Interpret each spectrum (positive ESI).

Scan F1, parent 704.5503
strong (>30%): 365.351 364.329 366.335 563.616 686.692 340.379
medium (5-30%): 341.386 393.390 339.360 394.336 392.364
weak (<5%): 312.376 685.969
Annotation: Best ion formula, uncertain: C39H77NO7P+. The selected precursor is its M+2 isotope peak. RT = 22.0 min

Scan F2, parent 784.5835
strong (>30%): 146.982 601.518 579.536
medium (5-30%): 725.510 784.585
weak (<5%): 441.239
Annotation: Best ion formula, uncertain: C42H84NNaO8P+. Likely class: Glycerophospholipids. RT = 22.1 min.
Assigned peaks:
m/z 784.585 precursor
m/z 725.510 C39H75NaO8P+ loss of C3H9N
m/z 579.536 C37H71O4+
m/z 441.239 C21H39NaO6P+
m/z 146.982 C2H5NaO4P+

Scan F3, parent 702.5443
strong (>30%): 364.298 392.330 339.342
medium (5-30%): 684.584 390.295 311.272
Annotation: Ion formula C39H77NO7P+; adduct and structure open. Likely class: Glycerophospholipids. This scan alone may not settle the call. RT = 22.1 min.
Assigned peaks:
m/z 392.330 C21H47NO3P+
m/z 364.298 C19H43NO3P+

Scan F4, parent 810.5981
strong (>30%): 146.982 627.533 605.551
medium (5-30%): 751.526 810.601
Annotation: Ion formula C44H86NNaO8P+; adduct and structure open. This scan alone may not settle the call. RT = 22.1 min.
Assigned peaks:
m/z 810.601 precursor
m/z 751.526 C41H77NaO8P+ loss of C3H9N
m/z 605.551 C39H73O4+
m/z 146.982 C2H5NaO4P+

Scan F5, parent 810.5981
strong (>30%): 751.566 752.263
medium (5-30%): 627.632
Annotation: Ion formula C44H86NNaO8P+; adduct and structure open. This scan alone may not settle the call. RT = 22.1 min.
Assigned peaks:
m/z 751.566 C44H80O7P+ loss of H6NNaO
m/z 627.632 C43H81NO+•

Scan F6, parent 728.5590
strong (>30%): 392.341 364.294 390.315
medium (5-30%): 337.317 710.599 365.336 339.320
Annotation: Best ion formula, uncertain: C41H79NO7P+. This scan alone may not settle the call. RT = 22.2 min

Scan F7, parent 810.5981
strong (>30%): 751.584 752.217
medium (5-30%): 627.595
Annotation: Best ion formula, uncertain: C44H86NNaO8P+. This scan alone may not settle the call. RT = 22.3 min.
Assigned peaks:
m/z 627.595 C39H79O5+

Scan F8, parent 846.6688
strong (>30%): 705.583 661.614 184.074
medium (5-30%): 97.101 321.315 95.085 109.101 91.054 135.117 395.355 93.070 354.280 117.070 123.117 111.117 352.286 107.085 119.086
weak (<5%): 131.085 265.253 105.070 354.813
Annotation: Fragments with one fitting formula: 135.117 C10H15+, 123.117 C9H15+, 119.086 C9H11+, 117.070 C9H9+, 111.117 C8H15+, 109.101 C8H13+, 107.085 C8H11+, 97.101 C7H13+, 95.085 C7H11+, 93.070 C7H9+, 91.054 C7H7+. Formula: undetermined. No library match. RT = 22.3 min

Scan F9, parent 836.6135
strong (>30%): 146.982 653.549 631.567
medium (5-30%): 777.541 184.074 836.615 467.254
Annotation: C46H88NNaO8P+; most likely C46H88NO8P as [M+Na]+. No structure assigned. Likely class: Glycerophospholipids. This scan alone may not settle the call. RT = 22.3 min.
Assigned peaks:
m/z 836.615 precursor
m/z 777.541 C43H79NaO8P+ loss of C3H9N
m/z 631.567 C41H75O4+
m/z 467.254 C23H41NaO6P+
m/z 146.982 C2H5NaO4P+

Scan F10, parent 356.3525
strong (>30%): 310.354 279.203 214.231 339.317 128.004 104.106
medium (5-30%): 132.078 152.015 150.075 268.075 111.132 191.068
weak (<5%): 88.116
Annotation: Best ion formula, uncertain: C22H46NO2+. Some main peaks are unassigned, so the spectrum may be mixed. RT = 22.4 min

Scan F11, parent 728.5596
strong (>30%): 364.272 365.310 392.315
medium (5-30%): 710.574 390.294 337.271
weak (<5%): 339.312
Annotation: Ion formula C41H79NO7P+; adduct and structure open. This scan alone may not settle the call. RT = 22.4 min

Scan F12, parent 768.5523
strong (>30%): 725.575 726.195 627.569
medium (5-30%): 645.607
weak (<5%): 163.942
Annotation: Ion formula C41H80NNaO8P+; adduct and structure open. This scan alone may not settle the call. RT = 22.4 min

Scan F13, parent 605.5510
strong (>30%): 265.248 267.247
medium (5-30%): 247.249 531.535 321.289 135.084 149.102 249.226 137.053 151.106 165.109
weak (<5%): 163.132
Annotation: Best ion formula, uncertain: C39H73O4+. This scan alone may not settle the call. Some main peaks are unassigned, so the spectrum may be mixed. RT = 22.5 min

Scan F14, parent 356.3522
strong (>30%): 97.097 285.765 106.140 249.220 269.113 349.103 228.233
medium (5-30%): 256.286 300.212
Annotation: Ion formula C22H46NO2+; adduct and structure open. Some main peaks are unassigned, so the spectrum may be mixed. RT = 22.5 min

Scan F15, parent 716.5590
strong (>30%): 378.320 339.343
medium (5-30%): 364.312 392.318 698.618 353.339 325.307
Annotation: Best ion formula, uncertain: C40H79NO7P+. This scan alone may not settle the call. RT = 22.6 min

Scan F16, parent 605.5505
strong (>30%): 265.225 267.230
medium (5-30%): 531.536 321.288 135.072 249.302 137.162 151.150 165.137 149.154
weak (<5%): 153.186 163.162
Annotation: Ion formula C39H73O4+; adduct and structure open. This scan alone may not settle the call. Some main peaks are unassigned, so the spectrum may be mixed. RT = 22.6 min

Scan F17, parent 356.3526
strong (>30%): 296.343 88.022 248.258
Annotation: Ion formula C22H46NO2+; adduct and structure open. RT = 22.7 min

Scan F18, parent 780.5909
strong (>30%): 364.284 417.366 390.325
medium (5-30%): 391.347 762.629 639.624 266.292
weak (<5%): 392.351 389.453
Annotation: Probably PE 40:3, C45H84NO8P, as [M+H-H2O]+. RT = 22.7 min.
Assigned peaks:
m/z 364.284 C22H38NO3+

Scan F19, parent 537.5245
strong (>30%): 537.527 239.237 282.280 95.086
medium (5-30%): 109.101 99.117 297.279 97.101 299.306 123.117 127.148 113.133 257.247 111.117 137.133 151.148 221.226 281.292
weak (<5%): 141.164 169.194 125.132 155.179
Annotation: Fragments with one fitting formula: 141.164 C10H21+, 137.133 C10H17+, 127.148 C9H19+, 123.117 C9H15+, 113.133 C8H17+, 111.117 C8H15+, 109.101 C8H13+, 99.117 C7H15+, 97.101 C7H13+, 95.086 C7H11+. Formula: undetermined. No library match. RT = 22.7 min

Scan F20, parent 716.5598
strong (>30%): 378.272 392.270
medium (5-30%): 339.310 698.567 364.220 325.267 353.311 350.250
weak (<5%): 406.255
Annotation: Best ion formula, uncertain: C40H79NO7P+. This scan alone may not settle the call. RT = 22.7 min

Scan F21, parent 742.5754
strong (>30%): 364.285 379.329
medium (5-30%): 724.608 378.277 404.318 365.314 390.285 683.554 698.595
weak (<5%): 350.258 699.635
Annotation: Best ion formula, uncertain: C42H81NO7P+. Likely class: Glycerophospholipids. RT = 22.8 min.
Assigned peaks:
m/z 404.318 C25H42NO3+
m/z 378.277 C19H41NO4P+
m/z 364.285 C22H38NO3+

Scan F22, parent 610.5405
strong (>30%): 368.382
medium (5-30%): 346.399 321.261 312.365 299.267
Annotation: Best ion formula, uncertain: C37H72NO5+. This scan alone may not settle the call. RT = 22.8 min

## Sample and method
Organism: Homo sapiens
Mass spectrometer: LTQ Orbitrap Velos
Material: cells
Time: 48 h
Strain: HEK293T
Treatment: viral protein NSP10 plasmid
Study: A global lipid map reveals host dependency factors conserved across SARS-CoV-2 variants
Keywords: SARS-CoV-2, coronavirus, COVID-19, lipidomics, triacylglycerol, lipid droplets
